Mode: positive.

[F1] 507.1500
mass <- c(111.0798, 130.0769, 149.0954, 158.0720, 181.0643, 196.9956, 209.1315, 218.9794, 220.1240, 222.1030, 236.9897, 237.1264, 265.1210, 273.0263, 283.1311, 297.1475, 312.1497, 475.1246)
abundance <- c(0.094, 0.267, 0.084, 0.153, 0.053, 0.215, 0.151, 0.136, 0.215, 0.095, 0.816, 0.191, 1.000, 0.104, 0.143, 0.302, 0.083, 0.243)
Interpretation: Reads as calcium adduct ion (CaC15H35N2O12S+). Estimated probability 0.63. RT 11.1 min.

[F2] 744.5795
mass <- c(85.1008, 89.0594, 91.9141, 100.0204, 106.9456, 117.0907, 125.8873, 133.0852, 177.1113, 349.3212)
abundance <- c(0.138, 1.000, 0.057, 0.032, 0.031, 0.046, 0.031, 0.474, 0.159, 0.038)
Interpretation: Tentatively CCCCCCCCCCCCCCCCOCCOCCOCCOCCOCCOCCOCCOCCOCCOCCOCCO or a related isomer (C38H78O12, [M+NH4]+). Likely class: Organooxygen compounds. Estimated probability 0.61. RT 11.8 min.
Annotated peaks: 85.1008 C6H13+; 89.0594 C4H9O2+; 117.0907 C6H13O2+; 133.0852 C6H13O3+; 177.1113 C8H17O4+
Possible structures for C38H78O12 [M+NH4]+ (probability): 61% CCCCCCCCCCCCCCCCOCCOCCOCCOCCOCCOCCOCCOCCOCCOCCOCCO; 39% not listed

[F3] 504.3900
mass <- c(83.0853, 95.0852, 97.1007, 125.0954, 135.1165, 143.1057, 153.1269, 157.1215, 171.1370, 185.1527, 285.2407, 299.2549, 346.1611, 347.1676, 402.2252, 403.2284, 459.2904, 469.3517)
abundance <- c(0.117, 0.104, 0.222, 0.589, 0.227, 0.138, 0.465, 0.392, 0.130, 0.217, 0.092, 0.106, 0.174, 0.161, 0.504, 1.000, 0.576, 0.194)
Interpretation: By mass alone: 171.1370 C10H19O2+, 157.1215 C9H17O2+, 153.1269 C10H17O+, 143.1057 C8H15O2+, 135.1165 C10H15+, 125.0954 C8H13O+, 97.1007 C7H13+, 95.0852 C7H11+, 83.0853 C6H11+. RT 11.4 min.

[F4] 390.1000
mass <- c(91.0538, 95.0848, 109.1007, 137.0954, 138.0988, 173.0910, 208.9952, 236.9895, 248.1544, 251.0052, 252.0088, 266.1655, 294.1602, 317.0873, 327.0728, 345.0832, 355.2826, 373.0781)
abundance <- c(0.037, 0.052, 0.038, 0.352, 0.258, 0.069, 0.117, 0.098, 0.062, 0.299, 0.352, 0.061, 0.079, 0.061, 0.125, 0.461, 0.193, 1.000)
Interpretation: By mass alone: 173.0910 C7H13N2O3+, 137.0954 C9H13O+, 95.0848 C7H11+. RT 10.5 min.

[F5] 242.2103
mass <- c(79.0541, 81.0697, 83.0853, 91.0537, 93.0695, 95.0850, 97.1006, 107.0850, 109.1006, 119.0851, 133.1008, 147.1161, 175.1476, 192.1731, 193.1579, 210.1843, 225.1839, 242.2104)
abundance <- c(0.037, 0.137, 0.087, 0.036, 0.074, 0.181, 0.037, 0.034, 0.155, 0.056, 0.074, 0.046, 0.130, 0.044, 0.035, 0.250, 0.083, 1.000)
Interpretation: Tentatively methyl (Z)-13-aminotridec-8-enoate, COC(=O)CCCCCCC=CCCCCN or a related isomer (C14H27NO2, [M+H]+). Estimated probability 0.55. RT 9.3 min.
Annotated peaks: 79.0541 C6H7+; 81.0697 C6H9+; 83.0853 C6H11+; 91.0537 C7H7+; 93.0695 C7H9+; 95.0850 C7H11+; 97.1006 C7H13+; 107.0850 C8H11+; 109.1006 C8H13+; 119.0851 C9H11+; 133.1008 C10H13+; 147.1161 C11H15+; 175.1476 C13H19+; 192.1731 C13H22N+; 193.1579 C13H21O+; 210.1843 C13H24NO+; 225.1839 C14H25O2+; 242.2104 C14H28NO2+ (precursor)
Possible structures for C14H27NO2 [M+H]+ (probability): 55% methyl (Z)-13-aminotridec-8-enoate, COC(=O)CCCCCCC=CCCCCN; 45% not listed

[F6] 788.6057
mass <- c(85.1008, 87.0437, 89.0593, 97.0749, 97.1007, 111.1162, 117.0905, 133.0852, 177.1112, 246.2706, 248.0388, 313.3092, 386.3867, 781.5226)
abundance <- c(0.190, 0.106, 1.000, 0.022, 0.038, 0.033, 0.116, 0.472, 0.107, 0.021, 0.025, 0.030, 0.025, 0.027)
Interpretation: Tentatively CCCCCCCCCCCCCCCCOCCOCCOCCOCCOCCOCCOCCOCCOCCOCCOCCOCCO or a related isomer (C40H82O13, [M+NH4]+). Estimated probability 0.52. RT 11.8 min.
Annotated peaks: 85.1008 C6H13+; 87.0437 C4H7O2+; 89.0593 C4H9O2+; 117.0905 C6H13O2+; 133.0852 C6H13O3+; 177.1112 C8H17O4+
Possible structures for C40H82O13 [M+NH4]+ (probability): 38% CCCCCCCCCCCCCCCCOCCOCCOCCOCCOCCOCCOCCOCCOCCOCCOCCOCCO; 5% CCCCCCCCC(CCCCCC)COCCOCCOCCOCCOCCOCCOCCOCCOCCOCCOCCOCCO; 4% CCCCCCCCCCCCC(CC)COCCOCCOCCOCCOCCOCCOCCOCCOCCOCCOCCOCCO; 53% not listed

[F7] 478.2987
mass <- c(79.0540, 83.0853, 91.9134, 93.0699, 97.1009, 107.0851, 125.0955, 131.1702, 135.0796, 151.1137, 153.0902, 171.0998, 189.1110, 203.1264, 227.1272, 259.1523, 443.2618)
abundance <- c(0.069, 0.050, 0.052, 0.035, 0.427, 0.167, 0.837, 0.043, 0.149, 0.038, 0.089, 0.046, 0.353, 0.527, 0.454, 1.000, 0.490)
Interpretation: Ion formula probably C23H44NO9+. RT 10.0 min.
Annotated peaks: 79.0540 C6H7+; 83.0853 C6H11+; 97.1009 C7H13+; 107.0851 C8H11+; 125.0955 C8H13O+; 135.0796 C9H11O+; 153.0902 C9H13O2+; 171.0998 C9H15O3+; 189.1110 C9H17O4+; 203.1264 C10H19O4+; 227.1272 C12H19O4+; 259.1523 C13H23O5+; 443.2618 C23H39O8+

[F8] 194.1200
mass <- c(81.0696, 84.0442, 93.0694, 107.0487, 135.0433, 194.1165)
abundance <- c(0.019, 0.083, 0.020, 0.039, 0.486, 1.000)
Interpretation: Unknown. RT 7.0 min.

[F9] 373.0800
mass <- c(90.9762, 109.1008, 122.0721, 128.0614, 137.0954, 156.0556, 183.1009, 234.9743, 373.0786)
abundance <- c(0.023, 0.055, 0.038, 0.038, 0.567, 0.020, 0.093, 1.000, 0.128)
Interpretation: By mass alone: 137.0954 C9H13O+, 109.1008 C8H13+. RT 10.1 min.

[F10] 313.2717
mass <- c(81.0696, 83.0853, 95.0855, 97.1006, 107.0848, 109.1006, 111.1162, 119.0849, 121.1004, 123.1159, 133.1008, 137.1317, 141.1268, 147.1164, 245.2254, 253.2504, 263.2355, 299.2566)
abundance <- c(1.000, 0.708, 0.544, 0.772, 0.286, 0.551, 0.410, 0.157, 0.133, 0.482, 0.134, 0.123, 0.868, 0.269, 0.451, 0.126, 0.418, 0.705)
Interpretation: Likely formula C19H36O3 ([M+H]+, ion C19H37O3+). Likely class: Fatty Acyls. Estimated probability 0.76. RT 11.2 min.
Annotated peaks: 81.0696 C6H9+; 83.0853 C6H11+; 95.0855 C7H11+; 97.1006 C7H13+; 107.0848 C8H11+; 109.1006 C8H13+; 111.1162 C8H15+; 119.0849 C9H11+; 121.1004 C9H13+; 123.1159 C9H15+; 133.1008 C10H13+; 137.1317 C10H17+; 141.1268 C9H17O+; 147.1164 C11H15+; 245.2254 C18H29+; 253.2504 C17H33O+; 263.2355 C18H31O+; 299.2566 C18H35O3+
Possible structures for C19H36O3 [M+H]+ (probability): 17% Methyl 10-oxooctadecanoate, CCCCCCCCC(=O)CCCCCCCCC(=O)OC; 3% CCCCCCCCC1OC1CCCCCCCC(=O)OC; 80% not listed

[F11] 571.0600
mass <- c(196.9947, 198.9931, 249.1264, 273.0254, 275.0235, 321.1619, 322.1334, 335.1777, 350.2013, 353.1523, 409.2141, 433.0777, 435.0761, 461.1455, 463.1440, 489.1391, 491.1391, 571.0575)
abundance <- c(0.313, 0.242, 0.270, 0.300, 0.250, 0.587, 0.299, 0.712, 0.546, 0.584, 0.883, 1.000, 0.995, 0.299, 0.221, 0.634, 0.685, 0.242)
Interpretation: Unknown. RT 11.2 min.

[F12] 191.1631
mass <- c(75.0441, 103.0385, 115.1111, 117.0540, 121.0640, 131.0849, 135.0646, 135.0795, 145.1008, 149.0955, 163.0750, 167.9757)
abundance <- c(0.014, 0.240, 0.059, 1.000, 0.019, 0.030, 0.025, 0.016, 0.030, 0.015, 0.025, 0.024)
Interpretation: By mass alone: 115.1111 C7H15O+. RT 6.8 min.

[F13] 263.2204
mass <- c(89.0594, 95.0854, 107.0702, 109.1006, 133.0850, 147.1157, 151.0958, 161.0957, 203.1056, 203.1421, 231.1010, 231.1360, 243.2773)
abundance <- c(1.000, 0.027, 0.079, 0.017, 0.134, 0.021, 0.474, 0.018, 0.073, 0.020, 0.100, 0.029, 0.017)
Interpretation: Tentatively 2-[2-(2-octoxyethoxy)ethoxy]ethanol, CCCCCCCCOCCOCCOCCO or a related isomer (C14H30O4, [M+H]+). Likely class: Organooxygen compounds. Estimated probability 0.50. RT 9.5 min.
Annotated peaks: 107.0702 C4H11O3+; 151.0958 C6H15O4+
Possible structures for C14H30O4 [M+H]+ (probability): 19% 2-[2-(2-octoxyethoxy)ethoxy]ethanol, CCCCCCCCOCCOCCOCCO; 81% not listed

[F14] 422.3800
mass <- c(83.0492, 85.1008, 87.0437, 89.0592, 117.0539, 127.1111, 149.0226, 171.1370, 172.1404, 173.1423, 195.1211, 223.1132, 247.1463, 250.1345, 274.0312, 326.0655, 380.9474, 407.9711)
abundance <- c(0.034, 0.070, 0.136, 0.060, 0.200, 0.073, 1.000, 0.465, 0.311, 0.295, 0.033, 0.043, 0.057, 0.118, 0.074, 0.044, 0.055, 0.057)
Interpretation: By mass alone: 171.1370 C10H19O2+, 127.1111 C8H15O+, 117.0539 C5H9O3+, 89.0592 C4H9O2+, 87.0437 C4H7O2+, 85.1008 C6H13+. RT 11.1 min.

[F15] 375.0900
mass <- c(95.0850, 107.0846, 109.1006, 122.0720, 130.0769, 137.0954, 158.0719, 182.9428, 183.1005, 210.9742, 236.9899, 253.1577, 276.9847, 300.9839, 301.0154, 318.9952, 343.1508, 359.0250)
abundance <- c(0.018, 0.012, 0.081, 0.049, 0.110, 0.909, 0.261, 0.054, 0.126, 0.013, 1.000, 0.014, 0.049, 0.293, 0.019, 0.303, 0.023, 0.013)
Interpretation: By mass alone: 137.0954 C9H13O+, 109.1006 C8H13+. RT 10.3 min.

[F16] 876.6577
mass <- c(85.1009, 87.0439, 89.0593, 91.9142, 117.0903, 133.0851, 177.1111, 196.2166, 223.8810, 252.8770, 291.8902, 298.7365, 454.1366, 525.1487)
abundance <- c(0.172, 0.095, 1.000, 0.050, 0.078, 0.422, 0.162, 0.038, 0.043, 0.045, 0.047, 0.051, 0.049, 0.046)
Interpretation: Tentatively CCCCCCCCCCCCCCCCOCCOCCOCCOCCOCCOCCOCCOCCOCCOCCOCCOCCOCCOCCO or a related isomer (C44H90O15, [M+NH4]+). Likely class: Organooxygen compounds. Estimated probability 0.52. RT 11.7 min.
Annotated peaks: 85.1009 C6H13+; 87.0439 C4H7O2+; 89.0593 C4H9O2+; 117.0903 C6H13O2+; 133.0851 C6H13O3+; 177.1111 C8H17O4+
Possible structures for C44H90O15 [M+NH4]+ (probability): 43% CCCCCCCCCCCCCCCCOCCOCCOCCOCCOCCOCCOCCOCCOCCOCCOCCOCCOCCOCCO; 57% not listed

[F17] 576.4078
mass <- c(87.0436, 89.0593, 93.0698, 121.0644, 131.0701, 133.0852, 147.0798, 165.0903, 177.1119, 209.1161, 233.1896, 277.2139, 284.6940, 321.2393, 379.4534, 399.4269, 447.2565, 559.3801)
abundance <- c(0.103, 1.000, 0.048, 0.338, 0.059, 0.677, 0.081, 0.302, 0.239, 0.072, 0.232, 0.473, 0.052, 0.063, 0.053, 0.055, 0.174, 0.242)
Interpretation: Tentatively Anapoe-X-114, CC(C)(C)CC(C)(C)c1ccc(OCCOCCOCCOCCOCCOCCOCCOCCO)cc1 (C30H54O9, [M+NH4]+). Estimated probability 0.52. RT 10.4 min.
Annotated peaks: 87.0436 C4H7O2+; 89.0593 C4H9O2+; 93.0698 C7H9+; 121.0644 C8H9O+; 131.0701 C6H11O3+; 133.0852 C6H13O3+; 147.0798 C10H11O+; 165.0903 C10H13O2+; 177.1119 C8H17O4+; 209.1161 C12H17O3+; 233.1896 C16H25O+; 447.2565 C22H39O9+; 559.3801 C30H55O9+
Possible structures for C30H54O9 [M+NH4]+ (probability): 52% Anapoe-X-114, CC(C)(C)CC(C)(C)c1ccc(OCCOCCOCCOCCOCCOCCOCCOCCO)cc1; 11% CCCCCCCCc1ccc(OCCOCCOCCOCCOCCOCCOCCOCCO)cc1; 37% not listed

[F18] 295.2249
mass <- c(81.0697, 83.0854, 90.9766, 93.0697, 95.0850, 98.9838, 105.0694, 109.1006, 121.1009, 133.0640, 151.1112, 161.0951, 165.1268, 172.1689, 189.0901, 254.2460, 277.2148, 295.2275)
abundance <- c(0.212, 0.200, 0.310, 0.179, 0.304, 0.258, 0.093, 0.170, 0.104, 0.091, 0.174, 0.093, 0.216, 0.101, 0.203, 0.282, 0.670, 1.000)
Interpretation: Neutral losses: H2O to 277.2148. By mass alone: 172.1689 C10H22NO+, 165.1268 C11H17O+, 151.1112 C10H15O+, 121.1009 C9H13+, 109.1006 C8H13+, 105.0694 C8H9+, 95.0850 C7H11+, 93.0697 C7H9+, 83.0854 C6H11+, 81.0697 C6H9+. RT 10.6 min.

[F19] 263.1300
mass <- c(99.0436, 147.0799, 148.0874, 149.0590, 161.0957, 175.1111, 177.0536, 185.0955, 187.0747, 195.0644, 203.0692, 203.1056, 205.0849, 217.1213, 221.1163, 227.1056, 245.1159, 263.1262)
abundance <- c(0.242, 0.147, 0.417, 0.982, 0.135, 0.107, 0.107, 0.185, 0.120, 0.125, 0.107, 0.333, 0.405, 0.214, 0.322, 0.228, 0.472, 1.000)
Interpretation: By mass alone: 99.0436 C5H7O2+. RT 7.4 min.

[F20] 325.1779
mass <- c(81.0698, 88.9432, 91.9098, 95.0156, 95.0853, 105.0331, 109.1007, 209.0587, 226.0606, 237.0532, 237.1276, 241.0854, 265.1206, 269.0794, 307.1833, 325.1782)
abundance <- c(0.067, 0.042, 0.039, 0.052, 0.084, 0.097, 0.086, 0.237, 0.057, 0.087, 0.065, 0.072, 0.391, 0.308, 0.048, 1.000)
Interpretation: Ion formula probably C21H25O3+. Estimated probability 0.73. RT 9.8 min.
Annotated peaks: 81.0698 C6H9+; 95.0853 C7H11+; 105.0331 C7H5O+; 109.1007 C8H13+; 209.0587 C14H9O2+; 226.0606 C14H10O3+•; 241.0854 C15H13O3+; 265.1206 C18H17O2+; 325.1782 C21H25O3+ (precursor)
Possible structures for C21H24O3 [M+H]+ (probability): 17% 3-heptoxy-3-phenyl-2-benzofuran-1-one, CCCCCCCOC1(c2ccccc2)OC(=O)c2ccccc21; 83% not listed

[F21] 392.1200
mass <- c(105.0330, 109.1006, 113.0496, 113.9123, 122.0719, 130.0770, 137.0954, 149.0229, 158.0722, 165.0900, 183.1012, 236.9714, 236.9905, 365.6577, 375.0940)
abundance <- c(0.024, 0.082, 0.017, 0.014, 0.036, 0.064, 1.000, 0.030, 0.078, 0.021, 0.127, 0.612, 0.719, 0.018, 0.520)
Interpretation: Ion formula probably C20H27BrNO2+. Estimated probability 0.51. RT 10.3 min.
Annotated peaks: 109.1006 C8H13+; 137.0954 C9H13O+; 236.9905 C11H10BrO+; 375.0940 C20H24BrO2+

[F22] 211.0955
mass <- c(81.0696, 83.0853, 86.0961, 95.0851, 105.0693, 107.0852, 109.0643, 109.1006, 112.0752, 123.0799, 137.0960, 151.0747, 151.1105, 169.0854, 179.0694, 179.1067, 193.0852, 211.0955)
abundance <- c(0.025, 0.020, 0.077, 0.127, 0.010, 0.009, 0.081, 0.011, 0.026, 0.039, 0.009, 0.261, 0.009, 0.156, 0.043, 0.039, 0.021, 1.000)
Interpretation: Neutral losses: CH4O to 179.0694, C2H2O to 169.0854, C2H4O2 to 151.0747. By mass alone: 169.0854 C9H13O3+, 151.0747 C9H11O2+, 123.0799 C8H11O+, 109.0643 C7H9O+, 95.0851 C7H11+, 83.0853 C6H11+, 81.0696 C6H9+. RT 7.7 min.

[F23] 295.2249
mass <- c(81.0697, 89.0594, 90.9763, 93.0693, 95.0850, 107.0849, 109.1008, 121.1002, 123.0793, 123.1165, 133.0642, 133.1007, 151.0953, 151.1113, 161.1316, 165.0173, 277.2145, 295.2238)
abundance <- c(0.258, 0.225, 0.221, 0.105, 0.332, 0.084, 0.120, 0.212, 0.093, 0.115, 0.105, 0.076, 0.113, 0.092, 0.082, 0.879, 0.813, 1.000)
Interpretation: Likely formula C18H30O3 ([M+H]+, ion C18H31O3+). Estimated probability 0.72. RT 10.0 min.
Annotated peaks: 81.0697 C6H9+; 93.0693 C7H9+; 95.0850 C7H11+; 107.0849 C8H11+; 109.1008 C8H13+; 121.1002 C9H13+; 123.0793 C8H11O+; 123.1165 C9H15+; 133.0642 C9H9O+; 133.1007 C10H13+; 151.1113 C10H15O+; 161.1316 C12H17+; 277.2145 C18H29O2+; 295.2238 C18H31O3+ (precursor)

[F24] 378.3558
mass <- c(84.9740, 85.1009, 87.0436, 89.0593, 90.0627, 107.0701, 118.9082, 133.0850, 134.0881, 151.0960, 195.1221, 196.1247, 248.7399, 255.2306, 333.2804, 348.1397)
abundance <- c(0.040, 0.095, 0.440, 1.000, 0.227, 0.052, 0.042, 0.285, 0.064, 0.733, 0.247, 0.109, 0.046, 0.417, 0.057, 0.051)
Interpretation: Tentatively 2-[2-(2-pentadecoxyethoxy)ethoxy]ethanol, CCCCCCCCCCCCCCCOCCOCCOCCO or a related isomer (C21H44O4, [M+NH4]+). Likely class: Organooxygen compounds. Estimated probability 0.51. RT 11.0 min.
Annotated peaks: 85.1009 C6H13+; 87.0436 C4H7O2+; 107.0701 C4H11O3+; 151.0960 C6H15O4+
Possible structures for C21H44O4 [M+NH4]+ (probability): 51% 2-[2-(2-pentadecoxyethoxy)ethoxy]ethanol, CCCCCCCCCCCCCCCOCCOCCOCCO; 49% not listed

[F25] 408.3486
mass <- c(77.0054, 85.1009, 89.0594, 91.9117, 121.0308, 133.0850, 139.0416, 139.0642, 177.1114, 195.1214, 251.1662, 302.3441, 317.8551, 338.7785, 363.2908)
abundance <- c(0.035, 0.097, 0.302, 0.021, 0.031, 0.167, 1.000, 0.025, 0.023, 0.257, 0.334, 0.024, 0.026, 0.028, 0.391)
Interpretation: Neutral losses: C2H7N to 363.2908. By mass alone: 133.0850 C6H13O3+, 89.0594 C4H9O2+, 85.1009 C6H13+. Often a marker: 133.0850 (polyethylene glycol unit), 89.0594 (polyethylene glycol unit); isomers are possible. RT 11.3 min.

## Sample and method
Source given for the study: environmental samples
Instrument: Q Exactive
This injection: method: C18 reverse phase, positive mode, Q Exactive; extract: solid phase extraction (PPL), methanol; material: soil dissolved organic matter
Project: Soil DOM
Repository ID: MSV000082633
